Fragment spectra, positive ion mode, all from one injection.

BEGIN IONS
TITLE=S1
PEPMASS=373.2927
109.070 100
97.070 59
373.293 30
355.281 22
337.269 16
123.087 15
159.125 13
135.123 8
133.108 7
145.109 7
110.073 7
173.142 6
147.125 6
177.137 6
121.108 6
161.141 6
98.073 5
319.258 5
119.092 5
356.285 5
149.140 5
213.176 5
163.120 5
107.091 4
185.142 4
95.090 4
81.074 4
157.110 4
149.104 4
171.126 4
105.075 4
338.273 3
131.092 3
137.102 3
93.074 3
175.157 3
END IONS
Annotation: Precursor loses H2O to 355.281, 2 H2O to 337.269. Fragments with one fitting formula: 161.141 C6H17N4O+, 147.125 C5H15N4O+. RT 6.5 min.

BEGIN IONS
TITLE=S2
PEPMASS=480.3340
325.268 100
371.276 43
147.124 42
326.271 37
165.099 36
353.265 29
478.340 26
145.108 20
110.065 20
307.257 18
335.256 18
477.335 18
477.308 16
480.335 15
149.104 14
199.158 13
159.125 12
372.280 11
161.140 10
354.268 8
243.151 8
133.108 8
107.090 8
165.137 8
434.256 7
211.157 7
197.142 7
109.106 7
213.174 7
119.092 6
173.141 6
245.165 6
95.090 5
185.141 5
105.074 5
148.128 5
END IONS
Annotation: Fragments with one fitting formula: 161.140 C6H17N4O+, 147.124 C5H15N4O+. RT 6.4 min.

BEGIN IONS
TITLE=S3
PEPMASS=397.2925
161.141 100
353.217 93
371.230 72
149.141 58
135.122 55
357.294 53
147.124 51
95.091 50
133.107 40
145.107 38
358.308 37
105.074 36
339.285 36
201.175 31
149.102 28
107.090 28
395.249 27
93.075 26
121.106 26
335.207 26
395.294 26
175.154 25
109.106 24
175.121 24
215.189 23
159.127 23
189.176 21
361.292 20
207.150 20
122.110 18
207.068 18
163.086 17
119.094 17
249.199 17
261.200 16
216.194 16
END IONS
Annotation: Fragments with one fitting formula: 161.141 C6H17N4O+, 149.141 C5H17N4O+, 147.124 C5H15N4O+. RT 7.1 min.

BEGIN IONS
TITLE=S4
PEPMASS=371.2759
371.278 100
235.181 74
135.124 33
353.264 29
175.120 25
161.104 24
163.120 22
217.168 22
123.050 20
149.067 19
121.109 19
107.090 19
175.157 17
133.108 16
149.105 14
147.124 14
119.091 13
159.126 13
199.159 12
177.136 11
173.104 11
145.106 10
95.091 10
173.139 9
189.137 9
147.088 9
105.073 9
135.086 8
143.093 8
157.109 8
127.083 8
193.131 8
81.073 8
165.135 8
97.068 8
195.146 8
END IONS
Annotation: Tentative formulas, best first: C17H35N6O3+, score 0.47. Precursor loses H2O to 353.264. Fragments with one fitting formula: 147.124 C5H15N4O+. RT 6.4 min.

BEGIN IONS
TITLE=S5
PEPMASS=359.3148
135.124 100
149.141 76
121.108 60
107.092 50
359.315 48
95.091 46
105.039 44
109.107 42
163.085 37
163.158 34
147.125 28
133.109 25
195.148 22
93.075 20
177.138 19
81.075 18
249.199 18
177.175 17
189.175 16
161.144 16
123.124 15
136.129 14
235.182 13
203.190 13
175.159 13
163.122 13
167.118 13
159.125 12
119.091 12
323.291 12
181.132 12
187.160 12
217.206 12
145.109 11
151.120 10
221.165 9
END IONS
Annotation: Precursor loses 2 H2O to 323.291. Fragments with one fitting formula: 149.141 C5H17N4O+, 147.125 C5H15N4O+. RT 6.9 min.

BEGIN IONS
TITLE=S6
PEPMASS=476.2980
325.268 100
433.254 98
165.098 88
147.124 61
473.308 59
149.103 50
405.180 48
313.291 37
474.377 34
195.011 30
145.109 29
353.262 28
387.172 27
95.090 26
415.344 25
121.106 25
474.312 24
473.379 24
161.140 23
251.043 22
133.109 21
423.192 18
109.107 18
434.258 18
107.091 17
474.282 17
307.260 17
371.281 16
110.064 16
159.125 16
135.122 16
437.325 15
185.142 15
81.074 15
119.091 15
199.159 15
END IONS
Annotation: Fragments with one fitting formula: 161.140 C6H17N4O+, 147.124 C5H15N4O+. RT 6.5 min.

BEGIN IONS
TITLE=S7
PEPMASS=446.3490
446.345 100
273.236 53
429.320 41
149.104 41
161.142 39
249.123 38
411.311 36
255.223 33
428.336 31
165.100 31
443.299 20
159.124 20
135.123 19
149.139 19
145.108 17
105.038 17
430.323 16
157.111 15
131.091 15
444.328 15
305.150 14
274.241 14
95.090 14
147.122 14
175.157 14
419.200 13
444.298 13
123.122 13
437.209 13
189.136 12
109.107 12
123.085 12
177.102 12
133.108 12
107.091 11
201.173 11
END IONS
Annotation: Tentative formulas, best first: C25H44N5O2+, score 0.20. Precursor loses NH3 to 429.320, H2O to 428.336, H2O + NH3 to 411.311. Fragments with one fitting formula: 149.139 C5H17N4O+. RT 6.5 min.

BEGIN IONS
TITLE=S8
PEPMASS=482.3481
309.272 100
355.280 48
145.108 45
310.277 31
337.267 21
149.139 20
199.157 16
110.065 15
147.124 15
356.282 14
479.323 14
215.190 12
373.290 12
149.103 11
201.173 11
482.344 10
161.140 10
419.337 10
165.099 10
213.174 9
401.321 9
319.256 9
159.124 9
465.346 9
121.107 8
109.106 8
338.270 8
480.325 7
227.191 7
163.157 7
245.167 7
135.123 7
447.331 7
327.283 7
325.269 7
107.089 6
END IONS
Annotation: Fragments with one fitting formula: 163.157 C6H19N4O+, 161.140 C6H17N4O+, 149.139 C5H17N4O+, 147.124 C5H15N4O+. RT 6.4 min.

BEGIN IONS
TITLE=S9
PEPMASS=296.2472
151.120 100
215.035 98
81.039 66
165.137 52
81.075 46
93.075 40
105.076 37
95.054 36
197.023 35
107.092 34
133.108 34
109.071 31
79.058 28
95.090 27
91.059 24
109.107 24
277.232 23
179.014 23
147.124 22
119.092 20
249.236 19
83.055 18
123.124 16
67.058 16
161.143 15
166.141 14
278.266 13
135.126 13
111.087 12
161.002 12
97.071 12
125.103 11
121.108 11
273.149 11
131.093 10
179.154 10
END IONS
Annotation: Fragments with one fitting formula: 147.124 C5H15N4O+. RT 6.8 min.

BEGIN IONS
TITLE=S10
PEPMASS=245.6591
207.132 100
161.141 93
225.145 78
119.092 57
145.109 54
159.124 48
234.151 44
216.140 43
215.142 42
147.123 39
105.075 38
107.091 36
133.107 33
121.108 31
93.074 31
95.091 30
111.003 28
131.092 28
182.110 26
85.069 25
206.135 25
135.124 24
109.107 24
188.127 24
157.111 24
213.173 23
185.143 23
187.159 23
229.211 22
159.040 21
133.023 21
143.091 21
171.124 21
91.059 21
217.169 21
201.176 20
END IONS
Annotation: No annotation. RT 7.0 min.

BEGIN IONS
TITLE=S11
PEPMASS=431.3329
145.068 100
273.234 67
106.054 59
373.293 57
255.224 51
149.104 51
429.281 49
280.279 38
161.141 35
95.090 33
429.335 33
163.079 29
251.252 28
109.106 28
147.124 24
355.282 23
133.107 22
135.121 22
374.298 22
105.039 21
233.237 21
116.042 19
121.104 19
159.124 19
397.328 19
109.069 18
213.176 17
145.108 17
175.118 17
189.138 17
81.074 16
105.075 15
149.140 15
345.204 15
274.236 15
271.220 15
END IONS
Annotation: Fragments with one fitting formula: 161.141 C6H17N4O+, 149.140 C5H17N4O+, 147.124 C5H15N4O+. RT 6.5 min.

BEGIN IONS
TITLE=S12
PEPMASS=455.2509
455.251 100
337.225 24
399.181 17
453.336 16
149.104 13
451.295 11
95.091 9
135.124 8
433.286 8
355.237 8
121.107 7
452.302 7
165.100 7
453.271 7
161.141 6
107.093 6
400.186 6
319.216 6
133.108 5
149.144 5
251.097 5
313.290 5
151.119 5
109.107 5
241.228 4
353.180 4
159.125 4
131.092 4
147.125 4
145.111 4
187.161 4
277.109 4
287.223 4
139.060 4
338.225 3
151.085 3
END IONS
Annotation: Fragments with one fitting formula: 161.141 C6H17N4O+, 147.125 C5H15N4O+. RT 6.8 min.

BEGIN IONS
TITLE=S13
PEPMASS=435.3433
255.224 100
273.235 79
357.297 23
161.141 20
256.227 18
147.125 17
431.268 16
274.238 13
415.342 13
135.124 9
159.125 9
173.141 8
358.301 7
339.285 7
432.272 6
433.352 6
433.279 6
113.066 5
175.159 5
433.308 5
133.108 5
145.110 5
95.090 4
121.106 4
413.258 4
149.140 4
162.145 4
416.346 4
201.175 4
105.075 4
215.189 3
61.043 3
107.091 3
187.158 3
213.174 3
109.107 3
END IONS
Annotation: Precursor loses C6H6 to 357.297. Fragments with one fitting formula: 161.141 C6H17N4O+, 147.125 C5H15N4O+. RT 7.1 min.

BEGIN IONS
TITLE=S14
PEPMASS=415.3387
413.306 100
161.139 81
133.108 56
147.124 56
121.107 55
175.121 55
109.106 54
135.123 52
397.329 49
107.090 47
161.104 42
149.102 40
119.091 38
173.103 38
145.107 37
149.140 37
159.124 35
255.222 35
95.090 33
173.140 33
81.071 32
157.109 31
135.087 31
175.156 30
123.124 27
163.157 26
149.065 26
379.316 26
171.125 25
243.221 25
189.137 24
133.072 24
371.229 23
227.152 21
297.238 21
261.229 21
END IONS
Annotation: Precursor loses H2O to 397.329, 2 H2O to 379.316. Fragments with one fitting formula: 163.157 C6H19N4O+, 161.139 C6H17N4O+, 149.140 C5H17N4O+, 147.124 C5H15N4O+, 81.071 C6H9+. RT 6.4 min.

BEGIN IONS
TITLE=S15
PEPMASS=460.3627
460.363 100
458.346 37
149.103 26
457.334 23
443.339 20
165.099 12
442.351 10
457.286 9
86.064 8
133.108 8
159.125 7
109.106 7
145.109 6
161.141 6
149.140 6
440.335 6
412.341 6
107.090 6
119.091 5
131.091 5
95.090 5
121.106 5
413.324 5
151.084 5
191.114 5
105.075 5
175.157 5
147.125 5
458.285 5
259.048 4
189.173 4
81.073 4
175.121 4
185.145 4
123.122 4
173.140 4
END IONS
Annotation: Precursor loses NH3 to 443.339, H2O to 442.351. Fragments with one fitting formula: 161.141 C6H17N4O+, 149.140 C5H17N4O+, 147.125 C5H15N4O+. RT 6.3 min.

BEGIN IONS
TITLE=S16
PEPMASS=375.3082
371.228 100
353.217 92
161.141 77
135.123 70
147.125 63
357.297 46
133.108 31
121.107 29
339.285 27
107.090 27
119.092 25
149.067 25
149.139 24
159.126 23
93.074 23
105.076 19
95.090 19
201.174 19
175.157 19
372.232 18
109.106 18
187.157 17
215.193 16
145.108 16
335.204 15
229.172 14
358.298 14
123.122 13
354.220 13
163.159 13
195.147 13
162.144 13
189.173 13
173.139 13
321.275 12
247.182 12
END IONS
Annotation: Precursor loses H2O to 357.297, 2 H2O to 339.285, 3 H2O to 321.275. Fragments with one fitting formula: 161.141 C6H17N4O+, 149.139 C5H17N4O+, 147.125 C5H15N4O+. RT 7.1 min.

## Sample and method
Organism or sample type: Homo sapiens
Acquired on: impact
Material: Stool
Method: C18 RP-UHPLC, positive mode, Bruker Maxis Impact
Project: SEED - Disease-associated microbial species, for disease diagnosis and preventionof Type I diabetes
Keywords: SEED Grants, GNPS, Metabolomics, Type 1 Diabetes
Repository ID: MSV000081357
